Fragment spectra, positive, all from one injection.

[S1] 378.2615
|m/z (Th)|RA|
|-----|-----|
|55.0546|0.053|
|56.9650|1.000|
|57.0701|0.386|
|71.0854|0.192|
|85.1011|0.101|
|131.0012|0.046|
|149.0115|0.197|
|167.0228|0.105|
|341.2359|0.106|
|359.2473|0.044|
The ion is C20H37NNaO4+. Another ion of the same compound would help confirm this. tR 12.9 min.

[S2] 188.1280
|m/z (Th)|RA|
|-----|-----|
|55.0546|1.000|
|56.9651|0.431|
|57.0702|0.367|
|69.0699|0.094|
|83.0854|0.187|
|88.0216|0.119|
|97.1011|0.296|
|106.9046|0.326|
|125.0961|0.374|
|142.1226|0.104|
Ion C9H18NO3+, likely [M+H]+ of C9H17NO3; structure open. Estimated probability 0.89. tR 14.5 min.
Peak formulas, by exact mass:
55.0546 C4H7+ (C5H11NO3 lost)
57.0702 C4H9+ (C5H9NO3 lost)
69.0699 C5H9+ (C4H9NO3 lost)
83.0854 C6H11+ (C3H7NO3 lost)
97.1011 C7H13+ (C2H5NO3 lost)
125.0961 C8H13O+ (CH5NO2 lost)
142.1226 C8H16NO+ (CH2O2 lost)

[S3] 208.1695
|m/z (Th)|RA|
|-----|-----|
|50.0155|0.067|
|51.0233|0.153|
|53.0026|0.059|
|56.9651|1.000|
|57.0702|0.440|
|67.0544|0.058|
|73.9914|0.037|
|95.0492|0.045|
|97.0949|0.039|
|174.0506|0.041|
The ion is C13H22NO+. Another ion of the same compound would help confirm this. Much of the strong signal is not assigned to this ion. tR 8.9 min.

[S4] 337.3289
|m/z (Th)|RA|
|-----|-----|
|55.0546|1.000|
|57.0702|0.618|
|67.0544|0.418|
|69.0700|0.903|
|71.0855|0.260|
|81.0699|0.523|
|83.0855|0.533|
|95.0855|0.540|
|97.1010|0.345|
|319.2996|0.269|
A weak lead: FA 22:2 amide, C22H41NO, [M+H]+. The selected precursor is its M+1 isotope peak. Estimated probability 0.55. tR 14.8 min.

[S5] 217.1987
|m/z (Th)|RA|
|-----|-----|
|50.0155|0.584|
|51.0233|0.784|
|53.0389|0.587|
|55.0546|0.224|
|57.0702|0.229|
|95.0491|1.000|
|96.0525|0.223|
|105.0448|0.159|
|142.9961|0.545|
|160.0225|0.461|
Fragments with one fitting formula: 57.0702 C4H9+. Formula: undetermined. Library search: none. tR 8.5 min.

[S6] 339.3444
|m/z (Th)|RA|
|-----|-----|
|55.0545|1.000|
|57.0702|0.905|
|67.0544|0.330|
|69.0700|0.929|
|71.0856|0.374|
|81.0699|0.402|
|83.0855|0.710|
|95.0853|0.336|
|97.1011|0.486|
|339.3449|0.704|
[M+H]+ of FA 22:1 amide, C22H43NO. The selected precursor is its M+1 isotope peak. Estimated probability 0.91. tR 15.1 min.

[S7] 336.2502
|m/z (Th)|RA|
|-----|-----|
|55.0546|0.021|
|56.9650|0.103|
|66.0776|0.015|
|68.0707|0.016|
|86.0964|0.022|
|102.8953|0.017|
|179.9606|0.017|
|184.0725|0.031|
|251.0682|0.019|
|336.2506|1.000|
Fragments with one fitting formula: 86.0964 C5H12N+, 55.0546 C4H7+. Formula: undetermined. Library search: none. tR 9.5 min.

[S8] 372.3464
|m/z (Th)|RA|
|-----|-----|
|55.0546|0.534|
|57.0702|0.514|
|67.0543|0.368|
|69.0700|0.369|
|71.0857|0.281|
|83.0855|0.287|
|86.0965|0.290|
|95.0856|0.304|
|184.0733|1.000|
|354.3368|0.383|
Mass differences fit H2O to 354.3368. Fragments with one fitting formula: 95.0856 C7H11+, 86.0965 C5H12N+, 83.0855 C6H11+, 71.0857 C5H11+, 69.0700 C5H9+, 67.0543 C5H7+, 57.0702 C4H9+, 55.0546 C4H7+. Formula: undetermined. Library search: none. tR 13.6 min.

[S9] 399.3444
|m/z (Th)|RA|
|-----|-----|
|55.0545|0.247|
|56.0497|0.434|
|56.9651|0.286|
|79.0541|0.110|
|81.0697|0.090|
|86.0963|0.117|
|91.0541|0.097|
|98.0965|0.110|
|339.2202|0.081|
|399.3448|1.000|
Tentatively Solanidine, CC1CCC2C(C)C3C(CC4C5CC=C6CC(O)CCC6(C)C5CCC43C)N2C1 (C27H43NO, [M+H]+). The selected precursor is its M+1 isotope peak. Estimated probability 0.51. tR 9.7 min.

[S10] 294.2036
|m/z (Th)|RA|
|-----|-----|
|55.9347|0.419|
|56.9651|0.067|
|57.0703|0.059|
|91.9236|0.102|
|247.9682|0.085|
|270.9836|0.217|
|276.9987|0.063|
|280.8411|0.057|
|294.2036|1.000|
The ion is C15H29NNaO3+. Another ion of the same compound would help confirm this. tR 10.4 min.

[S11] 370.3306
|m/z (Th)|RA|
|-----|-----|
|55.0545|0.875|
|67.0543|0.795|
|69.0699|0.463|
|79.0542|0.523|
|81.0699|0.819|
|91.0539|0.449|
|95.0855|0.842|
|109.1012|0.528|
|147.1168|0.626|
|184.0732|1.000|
Fragments with one fitting formula: 147.1168 C11H15+, 109.1012 C8H13+, 95.0855 C7H11+, 91.0539 C7H7+, 81.0699 C6H9+, 79.0542 C6H7+, 69.0699 C5H9+, 67.0543 C5H7+, 55.0545 C4H7+. Often a marker: 91.0539 (benzyl or tropylium); isomers are possible. Formula: undetermined. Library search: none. tR 13.5 min.

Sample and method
Organism or sample type: Homo sapiens
Mass spectrometer: Q Exactive
Study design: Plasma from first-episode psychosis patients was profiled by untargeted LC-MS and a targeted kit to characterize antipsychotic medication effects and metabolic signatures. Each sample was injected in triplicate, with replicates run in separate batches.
Material: plasma
Clinical group: first episode psychosis
Dataset: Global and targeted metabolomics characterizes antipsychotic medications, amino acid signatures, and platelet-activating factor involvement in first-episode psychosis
